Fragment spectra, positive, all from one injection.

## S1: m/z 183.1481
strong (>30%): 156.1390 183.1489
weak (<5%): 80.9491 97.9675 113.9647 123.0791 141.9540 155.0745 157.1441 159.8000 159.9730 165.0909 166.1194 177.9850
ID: Ion C10H19N2O+, likely [M+H]+ of C10H18N2O; structure open. RT = 3.4 min.
Assigned peaks: 183.1489 C10H19N2O+ (precursor) | 156.1390 C9H18NO+ (HCN lost) | 123.0791 C8H11O+ (C2H8N2 lost)

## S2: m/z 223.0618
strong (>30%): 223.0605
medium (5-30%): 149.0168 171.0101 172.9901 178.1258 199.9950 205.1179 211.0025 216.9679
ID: Tentative composition C11H11O5+. This scan alone may not settle the call. RT = 4.5 min

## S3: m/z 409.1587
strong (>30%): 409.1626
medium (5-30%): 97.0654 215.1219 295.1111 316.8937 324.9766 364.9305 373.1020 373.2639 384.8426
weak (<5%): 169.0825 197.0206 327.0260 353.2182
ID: Tentative composition C22H26NaO6+. This ion alone may not settle the call. RT = 4.8 min

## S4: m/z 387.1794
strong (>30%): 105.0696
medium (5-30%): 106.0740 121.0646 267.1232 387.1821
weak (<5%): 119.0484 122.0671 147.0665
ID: Tentatively Cc1ccc(C2OC3COC(c4ccc(C)cc4)OC3C(C(O)CO)O2)cc1 (C22H26O6, [M+H]+). RT = 4.8 min.
Chance of each structure for C22H26O6 [M+H]+: Cc1ccc(C2OC3COC(c4ccc(C)cc4)OC3C(C(O)CO)O2)cc1 (0.50) | Cc1ccc(C2OCC(C3OC(c4ccc(C)cc4)OC3C(O)CO)O2)cc1 (0.05) | Cc1ccc(C2OCC(C(O)C(O)C3COC(c4ccc(C)cc4)O3)O2)cc1 (0.04) | other (0.41)
Assigned peaks: 387.1821 C22H27O6+ (precursor) | 267.1232 C14H19O5+ (C8H8O lost) | 121.0646 C8H9O+ | 105.0696 C8H9+

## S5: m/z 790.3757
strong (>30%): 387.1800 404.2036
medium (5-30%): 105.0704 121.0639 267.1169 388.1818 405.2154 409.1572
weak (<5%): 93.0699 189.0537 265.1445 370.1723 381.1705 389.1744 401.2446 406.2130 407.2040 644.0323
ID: Tentative composition C44H56NO12+. This ion alone may not settle the call. RT = 4.8 min.
Assigned peaks: 409.1572 C31H21O+ | 405.2154 C22H31NO6+• | 387.1800 C22H27O6+ | 267.1169 C21H15+ | 189.0537 C11H9O3+ | 121.0639 C8H9O+ | 105.0704 C8H9+

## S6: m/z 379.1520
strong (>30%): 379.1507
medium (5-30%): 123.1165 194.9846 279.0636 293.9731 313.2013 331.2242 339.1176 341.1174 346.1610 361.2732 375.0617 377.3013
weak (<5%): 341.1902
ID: The ion is C21H24NaO5+. This ion alone may not settle the call. RT = 5.5 min

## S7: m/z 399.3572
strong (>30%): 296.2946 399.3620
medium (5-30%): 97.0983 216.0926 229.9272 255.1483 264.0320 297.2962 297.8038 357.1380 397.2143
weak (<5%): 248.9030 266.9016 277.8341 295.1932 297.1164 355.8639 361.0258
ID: Ion C23H47N2O3+, likely [M+H]+ of C23H46N2O3; structure open. Class: Carboxylic acids and derivatives. RT = 5.8 min.
Chance of each structure for C23H46N2O3 [M+H]+: pendecamaine, CCCCCCCCCCCCCCCC(=O)NCCC[N+](C)(C)CC(=O)[O-] (0.46) | other (0.54)
Assigned peaks: 399.3620 C23H47N2O3+ (precursor) | 296.2946 C19H38NO+ (C4H9NO2 lost)

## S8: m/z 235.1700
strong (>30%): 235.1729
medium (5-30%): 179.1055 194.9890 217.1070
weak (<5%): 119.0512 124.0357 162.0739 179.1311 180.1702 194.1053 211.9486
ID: Candidate ion formulas, none certain: C15H23O2+ (21% of fragment height). RT = 5.9 min

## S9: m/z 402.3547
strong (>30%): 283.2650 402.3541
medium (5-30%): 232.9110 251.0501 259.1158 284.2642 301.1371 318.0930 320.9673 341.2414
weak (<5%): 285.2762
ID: The ion is C23H48NO4+. This scan alone may not settle the call. RT = 6.0 min

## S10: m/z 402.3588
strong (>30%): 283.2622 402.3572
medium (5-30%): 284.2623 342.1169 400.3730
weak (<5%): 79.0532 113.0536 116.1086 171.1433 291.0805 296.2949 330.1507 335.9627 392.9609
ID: The ion is C23H48NO4+. This scan alone may not settle the call. RT = 6.0 min.
Assigned peaks: 402.3572 C23H48NO4+ (precursor) | 296.2949 C19H38NO+ (C4H10O3 lost) | 283.2622 C18H35O2+ (C5H13NO2 lost) | 79.0532 C6H7+

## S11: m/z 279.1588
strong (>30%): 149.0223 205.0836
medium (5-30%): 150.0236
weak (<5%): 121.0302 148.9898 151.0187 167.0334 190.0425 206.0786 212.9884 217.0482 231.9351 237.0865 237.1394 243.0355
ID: Ion C16H23O4+, likely [M+H]+ of C16H22O4; structure open. Class: Benzene and substituted derivatives. This scan alone may not settle the call. RT = 6.3 min.
Chance of each structure for C16H22O4 [M+H]+: Dibutyl phthalate, CCCCOC(=O)c1ccccc1C(=O)OCCCC (0.30) | Diisobutyl phthalate, CC(C)COC(=O)c1ccccc1C(=O)OCC(C)C (0.03) | other (0.67)
Assigned peaks: 149.0223 C8H5O3+ (C8H18O lost)

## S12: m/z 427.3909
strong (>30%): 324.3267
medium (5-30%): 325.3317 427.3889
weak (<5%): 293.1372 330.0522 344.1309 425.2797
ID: Tentative composition C25H51N2O3+. This scan alone may not settle the call. RT = 6.4 min.
Chance of each structure for C25H50N2O3 [M+H]+: carboxymethyl-dimethyl-[3-(octadecanoylamino)propyl]azanium, CCCCCCCCCCCCCCCCCC(=O)NCCC[N+](C)(C)CC(=O)[O-] (0.35) | CC(C)CCCCCCCCCCCCCCC(=O)NCCC[N+](C)(C)CC(=O)[O-] (0.06) | other (0.59)
Assigned peaks: 427.3889 C25H51N2O3+ (precursor) | 324.3267 C21H42NO+ (C4H9NO2 lost)

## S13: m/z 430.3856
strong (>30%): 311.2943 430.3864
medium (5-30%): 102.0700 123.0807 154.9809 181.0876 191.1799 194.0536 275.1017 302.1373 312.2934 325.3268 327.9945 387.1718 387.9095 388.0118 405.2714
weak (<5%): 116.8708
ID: Tentative composition C25H52NO4+. This scan alone may not settle the call. RT = 6.5 min.
Assigned peaks: 430.3864 C25H52NO4+ (precursor) | 311.2943 C20H39O2+ (C5H13NO2 lost) | 191.1799 C14H23+ | 123.0807 C8H11O+

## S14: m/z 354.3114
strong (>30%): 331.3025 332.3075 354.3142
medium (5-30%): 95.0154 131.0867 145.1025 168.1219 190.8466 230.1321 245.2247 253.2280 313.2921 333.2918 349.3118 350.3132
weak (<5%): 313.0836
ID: The ion is C23H41NNa+. This ion alone may not settle the call. Some main peaks are unassigned, so the spectrum may be mixed. RT = 6.6 min

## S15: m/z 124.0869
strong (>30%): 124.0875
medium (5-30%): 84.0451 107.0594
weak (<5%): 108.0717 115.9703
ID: Ion C6H10N3+, likely [M+H]+ of C6H9N3; structure open. RT = 6.8 min

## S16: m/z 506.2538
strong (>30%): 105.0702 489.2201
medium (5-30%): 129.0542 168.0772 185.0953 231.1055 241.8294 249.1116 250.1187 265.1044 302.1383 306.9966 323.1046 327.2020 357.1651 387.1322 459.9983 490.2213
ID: The ion is C30H36NO6+. This scan alone may not settle the call. RT = 6.9 min.
Assigned peaks: 490.2213 C29H32NO6+ (CH4 lost) | 357.1651 C28H21+ (C2H15NO6 lost) | 327.2020 C17H29NO5+• | 302.1383 C17H20NO4+ | 250.1187 C14H18O4+• | 249.1116 C14H17O4+ | 231.1055 C17H13N+• | 185.0953 C13H13O+ | 168.0772 C9H12O3+• | 129.0542 C6H9O3+ | 105.0702 C8H9+

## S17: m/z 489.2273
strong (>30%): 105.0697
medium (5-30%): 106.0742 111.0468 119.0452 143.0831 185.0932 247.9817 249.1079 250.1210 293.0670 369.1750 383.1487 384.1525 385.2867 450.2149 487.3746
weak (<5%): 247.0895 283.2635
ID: Tentative composition C30H33O6+. This ion alone may not settle the call. RT = 6.9 min.
Assigned peaks: 383.1487 C22H23O6+ (C8H10 lost) | 250.1210 C14H18O4+• | 105.0697 C8H9+

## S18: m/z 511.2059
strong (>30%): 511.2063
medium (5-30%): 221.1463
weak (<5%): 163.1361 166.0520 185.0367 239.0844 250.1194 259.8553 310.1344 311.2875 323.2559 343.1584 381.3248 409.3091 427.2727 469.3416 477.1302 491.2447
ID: Tentative composition C30H32NaO6+. This ion alone may not settle the call. RT = 6.9 min

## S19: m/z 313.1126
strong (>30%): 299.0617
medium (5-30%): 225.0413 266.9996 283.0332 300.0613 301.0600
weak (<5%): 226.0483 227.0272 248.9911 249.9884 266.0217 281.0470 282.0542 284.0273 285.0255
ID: Likely siloxane background ion. RT = 7.1 min

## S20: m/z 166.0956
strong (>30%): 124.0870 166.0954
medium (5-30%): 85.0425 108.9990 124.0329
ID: Tentative composition C6H13N3NaO+. This scan alone may not settle the call. RT = 7.3 min.
Assigned peaks: 166.0954 C6H13N3NaO+ (precursor) | 124.0870 C6H10N3+ (H3NaO lost)

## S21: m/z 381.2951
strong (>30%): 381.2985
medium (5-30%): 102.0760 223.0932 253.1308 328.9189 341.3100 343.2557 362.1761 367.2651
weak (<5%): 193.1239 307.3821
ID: Tentative composition C21H42NaO4+. This ion alone may not settle the call. RT = 7.7 min

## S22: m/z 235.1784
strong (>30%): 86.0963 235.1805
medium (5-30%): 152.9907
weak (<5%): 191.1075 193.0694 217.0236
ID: Ion C14H23N2O+, likely [M+H]+ of C14H22N2O; structure open. This scan alone may not settle the call. RT = 8.2 min.
Assigned peaks: 235.1805 C14H23N2O+ (precursor) | 86.0963 C5H12N+ (C9H11NO lost)

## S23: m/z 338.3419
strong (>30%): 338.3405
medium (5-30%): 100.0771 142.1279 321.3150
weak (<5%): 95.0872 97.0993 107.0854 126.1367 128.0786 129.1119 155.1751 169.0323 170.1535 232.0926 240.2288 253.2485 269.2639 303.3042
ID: Likely the lipid FA 22:1 amide (C22H43NO, [M+H]+). RT = 8.3 min

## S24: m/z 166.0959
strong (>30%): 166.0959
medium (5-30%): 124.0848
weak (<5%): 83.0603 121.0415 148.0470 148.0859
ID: Precursor loses H2O to 148.0859, C2H2O to 124.0848. By mass alone: 83.0603 C4H7N2+. RT = 8.4 min

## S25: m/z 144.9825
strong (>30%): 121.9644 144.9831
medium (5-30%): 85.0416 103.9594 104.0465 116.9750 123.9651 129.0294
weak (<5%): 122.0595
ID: Tentative composition C5H2N2NaS+. RT = 8.6 min

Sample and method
MS platform: maXis
Run type: blank
Dataset: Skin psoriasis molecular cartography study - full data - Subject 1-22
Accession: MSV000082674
